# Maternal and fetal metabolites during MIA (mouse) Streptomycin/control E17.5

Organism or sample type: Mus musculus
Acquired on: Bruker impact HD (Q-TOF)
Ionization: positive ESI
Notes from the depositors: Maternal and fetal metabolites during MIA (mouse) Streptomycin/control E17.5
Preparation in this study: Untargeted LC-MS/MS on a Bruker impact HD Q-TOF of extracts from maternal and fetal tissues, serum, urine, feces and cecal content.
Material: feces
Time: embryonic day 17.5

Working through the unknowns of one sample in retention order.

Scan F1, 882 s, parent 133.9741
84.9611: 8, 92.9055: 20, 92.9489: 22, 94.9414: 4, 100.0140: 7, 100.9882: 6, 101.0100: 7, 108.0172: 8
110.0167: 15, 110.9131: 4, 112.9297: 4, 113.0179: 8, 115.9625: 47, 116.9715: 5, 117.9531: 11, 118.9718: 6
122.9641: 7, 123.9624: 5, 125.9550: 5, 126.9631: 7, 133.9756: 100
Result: Reads as inorganic or metal-containing ion.

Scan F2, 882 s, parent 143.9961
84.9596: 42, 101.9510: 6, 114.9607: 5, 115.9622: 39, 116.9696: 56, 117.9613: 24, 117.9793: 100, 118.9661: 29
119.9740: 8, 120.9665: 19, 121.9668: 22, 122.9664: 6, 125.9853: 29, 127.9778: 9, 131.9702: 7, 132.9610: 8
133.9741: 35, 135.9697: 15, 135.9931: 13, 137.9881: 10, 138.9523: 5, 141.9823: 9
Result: Reads as inorganic or metal-containing ion.

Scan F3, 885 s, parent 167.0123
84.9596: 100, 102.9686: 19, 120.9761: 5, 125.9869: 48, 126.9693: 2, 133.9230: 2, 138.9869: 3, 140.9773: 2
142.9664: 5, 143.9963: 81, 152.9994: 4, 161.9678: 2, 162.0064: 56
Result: Reads as inorganic or metal-containing ion.

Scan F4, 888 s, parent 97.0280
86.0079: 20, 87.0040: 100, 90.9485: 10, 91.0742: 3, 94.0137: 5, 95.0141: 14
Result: Tentative composition C5H5O2+. May be an in-source fragment. Some main peaks are unassigned, so the spectrum may be mixed.

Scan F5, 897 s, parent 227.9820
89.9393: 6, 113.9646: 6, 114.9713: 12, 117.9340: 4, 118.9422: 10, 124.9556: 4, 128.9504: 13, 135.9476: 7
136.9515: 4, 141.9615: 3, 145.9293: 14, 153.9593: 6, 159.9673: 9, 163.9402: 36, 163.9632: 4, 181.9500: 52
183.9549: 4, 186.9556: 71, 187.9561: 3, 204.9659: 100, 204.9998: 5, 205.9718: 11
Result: Reads as inorganic or metal-containing ion.

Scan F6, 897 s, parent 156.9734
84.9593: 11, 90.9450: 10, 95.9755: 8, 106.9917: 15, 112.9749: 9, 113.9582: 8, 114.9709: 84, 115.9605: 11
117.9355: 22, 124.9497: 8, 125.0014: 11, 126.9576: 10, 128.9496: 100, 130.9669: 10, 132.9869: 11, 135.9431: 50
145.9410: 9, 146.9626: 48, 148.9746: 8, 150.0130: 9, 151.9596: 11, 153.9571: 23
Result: Reads as inorganic or metal-containing ion.

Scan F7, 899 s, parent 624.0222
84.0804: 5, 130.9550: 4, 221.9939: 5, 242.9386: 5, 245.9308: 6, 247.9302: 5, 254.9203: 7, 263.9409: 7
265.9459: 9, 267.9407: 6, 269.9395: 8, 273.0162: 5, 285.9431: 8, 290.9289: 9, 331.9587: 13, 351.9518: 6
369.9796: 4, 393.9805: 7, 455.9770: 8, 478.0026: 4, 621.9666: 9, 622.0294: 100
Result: Reads as inorganic or metal-containing ion.

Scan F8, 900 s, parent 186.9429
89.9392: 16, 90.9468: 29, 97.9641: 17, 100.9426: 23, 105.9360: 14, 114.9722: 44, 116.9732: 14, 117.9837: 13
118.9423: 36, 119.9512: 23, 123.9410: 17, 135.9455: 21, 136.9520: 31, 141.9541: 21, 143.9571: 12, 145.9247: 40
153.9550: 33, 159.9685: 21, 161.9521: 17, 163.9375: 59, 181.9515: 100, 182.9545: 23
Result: Reads as inorganic or metal-containing ion.

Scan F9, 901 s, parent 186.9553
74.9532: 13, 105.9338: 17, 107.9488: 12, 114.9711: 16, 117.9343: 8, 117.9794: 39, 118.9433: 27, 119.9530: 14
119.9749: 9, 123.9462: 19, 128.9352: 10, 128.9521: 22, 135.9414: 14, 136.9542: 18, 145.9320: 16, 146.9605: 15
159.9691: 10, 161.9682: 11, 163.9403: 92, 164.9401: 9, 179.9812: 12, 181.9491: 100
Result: Reads as inorganic or metal-containing ion.

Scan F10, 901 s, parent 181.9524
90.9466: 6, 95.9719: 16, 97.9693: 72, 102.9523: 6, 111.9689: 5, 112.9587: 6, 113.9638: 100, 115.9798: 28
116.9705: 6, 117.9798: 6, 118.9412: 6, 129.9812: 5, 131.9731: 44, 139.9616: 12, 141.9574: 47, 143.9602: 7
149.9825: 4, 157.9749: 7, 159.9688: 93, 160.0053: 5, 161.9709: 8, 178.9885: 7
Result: Reads as inorganic or metal-containing ion.

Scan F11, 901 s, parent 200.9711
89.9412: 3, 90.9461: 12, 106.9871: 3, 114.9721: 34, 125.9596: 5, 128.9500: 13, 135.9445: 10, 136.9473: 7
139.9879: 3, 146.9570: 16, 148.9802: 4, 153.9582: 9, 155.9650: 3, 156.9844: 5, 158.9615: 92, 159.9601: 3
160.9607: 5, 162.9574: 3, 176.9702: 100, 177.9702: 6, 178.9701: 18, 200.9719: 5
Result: Reads as inorganic or metal-containing ion.
